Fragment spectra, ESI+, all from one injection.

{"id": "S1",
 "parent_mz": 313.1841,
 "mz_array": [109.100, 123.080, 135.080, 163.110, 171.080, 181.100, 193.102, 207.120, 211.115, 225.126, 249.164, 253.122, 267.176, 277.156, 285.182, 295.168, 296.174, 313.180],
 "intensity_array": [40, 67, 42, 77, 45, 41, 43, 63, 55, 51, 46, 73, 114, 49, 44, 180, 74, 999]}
Neutral losses: CH2O2 to 267.176. RT 5.2 min.

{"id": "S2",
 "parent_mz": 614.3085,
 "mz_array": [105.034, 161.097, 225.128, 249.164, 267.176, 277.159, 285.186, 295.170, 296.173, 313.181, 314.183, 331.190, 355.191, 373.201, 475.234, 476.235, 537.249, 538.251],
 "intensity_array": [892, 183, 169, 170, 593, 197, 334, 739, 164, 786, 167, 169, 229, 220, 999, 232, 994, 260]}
Formula candidates: C30H49NO10P+ (score 0.21, explains 100%). RT 5.2 min.

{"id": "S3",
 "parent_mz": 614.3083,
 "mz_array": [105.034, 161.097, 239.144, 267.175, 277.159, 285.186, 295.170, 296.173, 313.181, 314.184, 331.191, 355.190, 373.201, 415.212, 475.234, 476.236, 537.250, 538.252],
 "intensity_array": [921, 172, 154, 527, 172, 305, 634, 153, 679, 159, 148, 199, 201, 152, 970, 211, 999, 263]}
Formula candidates: C30H49NO10P+ (score 0.21, explains 100%); C37H44NO7+ (score 0.10, explains 100%). RT 5.2 min.

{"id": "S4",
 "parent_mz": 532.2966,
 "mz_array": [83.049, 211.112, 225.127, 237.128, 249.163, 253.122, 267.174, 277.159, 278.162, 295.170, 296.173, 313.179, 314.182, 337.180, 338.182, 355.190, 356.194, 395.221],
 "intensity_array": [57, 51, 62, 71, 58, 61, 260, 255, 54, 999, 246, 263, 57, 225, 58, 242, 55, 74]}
Ion C29H42NO8+, likely [M+NH4]+ of C29H38O8; structure open. A better scan would help confirm this. RT 5.2 min.
Peak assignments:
  m/z 83.049 C5H7O+
  m/z 211.112 C15H15O+
  m/z 225.127 C16H17O+
  m/z 237.128 C17H17O+
  m/z 249.163 C19H21+
  m/z 253.122 C17H17O2+
  m/z 267.174 C19H23O+
  m/z 277.159 C20H21O+
  m/z 337.180 C22H25O3+
  m/z 355.190 C22H27O4+
  m/z 395.221 C25H31O4+

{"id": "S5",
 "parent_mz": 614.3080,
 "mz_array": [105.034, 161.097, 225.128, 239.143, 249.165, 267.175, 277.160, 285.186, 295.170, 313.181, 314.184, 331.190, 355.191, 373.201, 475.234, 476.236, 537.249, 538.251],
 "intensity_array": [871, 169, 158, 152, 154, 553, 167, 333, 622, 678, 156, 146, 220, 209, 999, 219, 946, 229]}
Formula candidates: C30H49NO10P+ (score 0.22, explains 100%); C37H44NO7+ (score 0.10, explains 100%). RT 5.3 min.

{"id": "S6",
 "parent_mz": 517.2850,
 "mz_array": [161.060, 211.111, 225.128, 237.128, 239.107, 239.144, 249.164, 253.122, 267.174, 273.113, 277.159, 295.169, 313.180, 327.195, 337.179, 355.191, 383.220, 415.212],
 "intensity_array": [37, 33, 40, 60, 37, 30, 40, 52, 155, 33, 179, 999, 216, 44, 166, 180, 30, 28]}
Ion formula probably C29H41O8+. Another ion of the same compound would help confirm this. RT 5.3 min.
Peak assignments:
  m/z 237.128 C17H17O+
  m/z 249.164 C19H21+
  m/z 253.122 C17H17O2+
  m/z 267.174 C19H23O+
  m/z 277.159 C20H21O+
  m/z 327.195 C21H27O3+
  m/z 337.179 C22H25O3+
  m/z 355.191 C22H27O4+

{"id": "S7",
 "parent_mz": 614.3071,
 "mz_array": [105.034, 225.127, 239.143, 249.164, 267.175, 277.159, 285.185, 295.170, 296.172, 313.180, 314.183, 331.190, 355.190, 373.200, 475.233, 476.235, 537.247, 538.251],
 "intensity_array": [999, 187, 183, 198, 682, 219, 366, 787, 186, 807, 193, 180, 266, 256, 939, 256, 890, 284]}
Formula candidates: C30H49NO10P+ (score 0.20, explains 100%). RT 5.3 min.

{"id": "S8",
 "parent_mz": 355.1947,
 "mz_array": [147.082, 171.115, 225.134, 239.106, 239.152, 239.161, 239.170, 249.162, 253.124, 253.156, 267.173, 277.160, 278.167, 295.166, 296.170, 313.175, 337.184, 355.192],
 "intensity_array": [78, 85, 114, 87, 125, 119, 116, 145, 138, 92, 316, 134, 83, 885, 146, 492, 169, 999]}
Ion formula C22H27O4+; adduct and structure open. A better scan would help confirm this. RT 5.3 min.
Peak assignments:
  m/z 171.115 C13H15+
  m/z 239.106 C16H15O2+
  m/z 239.161 C14H23O3+
  m/z 249.162 C19H21+
  m/z 253.124 C17H17O2+
  m/z 253.156 C18H21O+
  m/z 267.173 C19H23O+ loss of C3H4O3
  m/z 277.160 C20H21O+ loss of C2H6O3
  m/z 355.192 C22H27O4+ precursor

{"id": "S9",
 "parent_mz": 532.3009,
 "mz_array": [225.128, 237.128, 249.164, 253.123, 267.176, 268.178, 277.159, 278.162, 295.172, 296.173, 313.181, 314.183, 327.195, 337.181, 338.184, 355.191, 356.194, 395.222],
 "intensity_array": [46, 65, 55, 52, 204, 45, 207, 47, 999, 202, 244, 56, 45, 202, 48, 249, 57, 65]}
Formula candidates: C26H47NO8P+ (score 0.09, explains 100%). RT 5.3 min.

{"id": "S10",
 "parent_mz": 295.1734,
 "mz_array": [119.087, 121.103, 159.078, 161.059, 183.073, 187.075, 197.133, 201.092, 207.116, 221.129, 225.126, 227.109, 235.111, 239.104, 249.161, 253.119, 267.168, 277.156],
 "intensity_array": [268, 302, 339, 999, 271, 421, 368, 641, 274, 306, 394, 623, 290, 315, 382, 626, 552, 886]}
Neutral losses: C5H8 to 227.109. RT 5.3 min.

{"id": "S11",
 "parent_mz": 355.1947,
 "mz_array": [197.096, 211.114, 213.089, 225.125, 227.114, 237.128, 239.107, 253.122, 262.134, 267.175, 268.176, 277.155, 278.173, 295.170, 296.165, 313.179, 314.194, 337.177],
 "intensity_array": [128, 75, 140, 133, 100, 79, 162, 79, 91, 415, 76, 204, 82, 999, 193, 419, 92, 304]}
Ion formula C22H27O4+; adduct and structure open. A better scan would help confirm this. RT 5.3 min.
Peak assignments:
  m/z 197.096 C14H13O+
  m/z 213.089 C14H13O2+
  m/z 225.125 C16H17O+
  m/z 237.128 C17H17O+
  m/z 239.107 C16H15O2+
  m/z 253.122 C17H17O2+
  m/z 267.175 C19H23O+ loss of C3H4O3
  m/z 277.155 C20H21O+ loss of C2H6O3
  m/z 337.177 C22H25O3+ loss of H2O

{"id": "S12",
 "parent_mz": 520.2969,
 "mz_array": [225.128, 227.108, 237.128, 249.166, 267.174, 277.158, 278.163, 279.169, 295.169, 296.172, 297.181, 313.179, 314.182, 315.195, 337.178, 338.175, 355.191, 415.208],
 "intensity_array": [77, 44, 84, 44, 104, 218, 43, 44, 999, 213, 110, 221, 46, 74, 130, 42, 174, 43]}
Ion C28H42NO8+, likely [M+NH4]+ of C28H38O8; structure open. RT 5.4 min.
Peak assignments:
  m/z 225.128 C16H17O+
  m/z 227.108 C15H15O2+
  m/z 237.128 C17H17O+
  m/z 249.166 C19H21+
  m/z 267.174 C19H23O+
  m/z 277.158 C20H21O+
  m/z 315.195 C20H27O3+
  m/z 355.191 C22H27O4+
  m/z 415.208 C24H31O6+

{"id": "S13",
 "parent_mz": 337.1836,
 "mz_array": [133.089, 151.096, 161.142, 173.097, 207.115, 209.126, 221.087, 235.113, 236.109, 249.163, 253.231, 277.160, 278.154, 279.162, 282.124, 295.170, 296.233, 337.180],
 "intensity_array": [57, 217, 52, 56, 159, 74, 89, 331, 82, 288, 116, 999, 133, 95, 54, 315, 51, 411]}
Neutral losses: C2H4O2 to 277.160. RT 5.4 min.

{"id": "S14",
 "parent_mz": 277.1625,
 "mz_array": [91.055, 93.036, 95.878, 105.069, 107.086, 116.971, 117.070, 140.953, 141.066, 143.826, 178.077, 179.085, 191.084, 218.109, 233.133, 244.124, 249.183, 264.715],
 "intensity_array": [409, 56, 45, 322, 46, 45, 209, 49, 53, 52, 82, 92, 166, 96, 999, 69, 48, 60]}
Formula candidates: C17H25OS+ (score 0.13, explains 50%). RT 5.4 min.

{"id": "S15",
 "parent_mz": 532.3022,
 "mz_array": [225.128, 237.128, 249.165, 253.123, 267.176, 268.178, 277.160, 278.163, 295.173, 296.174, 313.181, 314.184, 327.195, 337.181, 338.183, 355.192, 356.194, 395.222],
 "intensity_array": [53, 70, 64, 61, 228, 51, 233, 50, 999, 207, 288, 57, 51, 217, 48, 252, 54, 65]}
Formula candidates: C26H47NO8P+ (score 0.14, explains 100%). RT 5.4 min.

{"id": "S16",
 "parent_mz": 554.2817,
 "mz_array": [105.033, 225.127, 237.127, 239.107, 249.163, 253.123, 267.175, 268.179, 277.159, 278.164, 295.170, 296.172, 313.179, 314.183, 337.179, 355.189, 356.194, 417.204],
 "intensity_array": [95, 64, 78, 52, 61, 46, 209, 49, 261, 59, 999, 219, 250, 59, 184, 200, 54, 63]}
Ion C31H40NO8+, likely [M+NH4]+ of C31H36O8; structure open. Likely class: Prenol lipids. RT 5.5 min.
Peak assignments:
  m/z 105.033 C7H5O+
  m/z 225.127 C16H17O+
  m/z 237.127 C17H17O+
  m/z 239.107 C16H15O2+
  m/z 249.163 C19H21+
  m/z 253.123 C17H17O2+
  m/z 267.175 C19H23O+
  m/z 277.159 C20H21O+
  m/z 337.179 C22H25O3+
  m/z 355.189 C22H27O4+
  m/z 417.204 C27H29O4+

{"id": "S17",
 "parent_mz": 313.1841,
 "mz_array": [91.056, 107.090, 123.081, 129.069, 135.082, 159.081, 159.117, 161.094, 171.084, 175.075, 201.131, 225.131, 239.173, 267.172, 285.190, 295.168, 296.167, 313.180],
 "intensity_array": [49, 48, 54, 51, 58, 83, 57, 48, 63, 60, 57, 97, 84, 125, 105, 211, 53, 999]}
Neutral losses: CO to 285.190. RT 5.5 min.

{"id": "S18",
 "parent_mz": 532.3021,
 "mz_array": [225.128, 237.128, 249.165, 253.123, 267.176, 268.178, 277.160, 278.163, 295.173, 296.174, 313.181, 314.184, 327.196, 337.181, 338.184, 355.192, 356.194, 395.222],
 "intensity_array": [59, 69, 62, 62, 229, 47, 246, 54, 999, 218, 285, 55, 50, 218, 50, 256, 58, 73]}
Formula candidates: C26H47NO8P+ (score 0.14, explains 100%). RT 5.5 min.

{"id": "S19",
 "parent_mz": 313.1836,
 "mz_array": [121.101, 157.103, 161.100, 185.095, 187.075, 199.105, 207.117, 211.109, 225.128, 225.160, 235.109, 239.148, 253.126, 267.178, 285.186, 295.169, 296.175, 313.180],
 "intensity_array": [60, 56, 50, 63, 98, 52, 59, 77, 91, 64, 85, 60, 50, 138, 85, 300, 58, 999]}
Ion formula probably C20H25O3+. A better scan would help confirm this. RT 5.5 min.
Peak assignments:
  m/z 121.101 C9H13+
  m/z 185.095 C13H13O+
  m/z 187.075 C12H11O2+
  m/z 207.117 C16H15+
  m/z 211.109 C15H15O+
  m/z 225.128 C16H17O+ loss of C4H8O2
  m/z 235.109 C17H15O+ loss of C3H10O2
  m/z 285.186 C19H25O2+ loss of CO

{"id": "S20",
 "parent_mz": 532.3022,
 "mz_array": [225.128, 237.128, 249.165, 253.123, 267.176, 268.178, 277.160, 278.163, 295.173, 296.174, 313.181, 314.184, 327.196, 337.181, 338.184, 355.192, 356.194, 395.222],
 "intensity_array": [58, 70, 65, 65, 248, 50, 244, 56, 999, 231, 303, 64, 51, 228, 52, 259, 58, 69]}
Formula candidates: C26H47NO8P+ (score 0.14, explains 100%). RT 5.5 min.

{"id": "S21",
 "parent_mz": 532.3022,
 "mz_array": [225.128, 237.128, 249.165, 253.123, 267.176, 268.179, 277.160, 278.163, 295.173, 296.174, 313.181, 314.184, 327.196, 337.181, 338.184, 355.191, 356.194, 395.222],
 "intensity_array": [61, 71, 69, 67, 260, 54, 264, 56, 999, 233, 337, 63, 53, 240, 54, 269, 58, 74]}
Formula candidates: C26H47NO8P+ (score 0.14, explains 100%). RT 5.5 min.

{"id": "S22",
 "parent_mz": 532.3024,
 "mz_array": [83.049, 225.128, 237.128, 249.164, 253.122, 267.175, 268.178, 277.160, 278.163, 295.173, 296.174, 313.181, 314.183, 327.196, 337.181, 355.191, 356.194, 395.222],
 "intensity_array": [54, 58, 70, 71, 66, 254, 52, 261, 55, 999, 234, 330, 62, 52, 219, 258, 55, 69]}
Formula candidates: C26H47NO8P+ (score 0.14, explains 100%). RT 5.5 min.

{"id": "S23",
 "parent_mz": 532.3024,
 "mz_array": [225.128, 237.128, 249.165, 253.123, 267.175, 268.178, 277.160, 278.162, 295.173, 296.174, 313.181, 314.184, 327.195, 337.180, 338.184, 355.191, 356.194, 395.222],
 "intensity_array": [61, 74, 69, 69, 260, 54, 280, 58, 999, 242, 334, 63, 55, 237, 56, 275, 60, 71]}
Formula candidates: C26H47NO8P+ (score 0.17, explains 100%). RT 5.5 min.

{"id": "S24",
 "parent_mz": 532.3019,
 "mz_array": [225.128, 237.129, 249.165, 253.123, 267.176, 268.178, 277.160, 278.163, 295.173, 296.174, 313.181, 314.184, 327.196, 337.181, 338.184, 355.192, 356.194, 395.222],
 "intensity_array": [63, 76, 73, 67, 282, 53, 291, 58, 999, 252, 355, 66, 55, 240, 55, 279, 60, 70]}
Formula candidates: C26H47NO8P+ (score 0.13, explains 100%). RT 5.5 min.

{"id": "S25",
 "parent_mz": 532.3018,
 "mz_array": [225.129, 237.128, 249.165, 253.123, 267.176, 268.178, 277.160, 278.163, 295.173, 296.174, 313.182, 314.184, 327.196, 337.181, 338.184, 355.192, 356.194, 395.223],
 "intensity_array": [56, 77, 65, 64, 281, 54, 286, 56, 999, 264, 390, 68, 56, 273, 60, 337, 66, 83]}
Formula candidates: C26H47NO8P+ (score 0.12, explains 100%). RT 5.6 min.

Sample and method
Species: Euphorbia abdelkuri
MS platform: Maxis II q-TOF
Study design: Untargeted LC-MS/MS profiling of various Euphorbia species and plant parts (stems, trunks, pools) with QC and solvent blank runs. The design compares species, with no intervention.
Preparation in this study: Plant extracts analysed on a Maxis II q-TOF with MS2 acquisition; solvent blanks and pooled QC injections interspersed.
Project: Various plant parts
MassIVE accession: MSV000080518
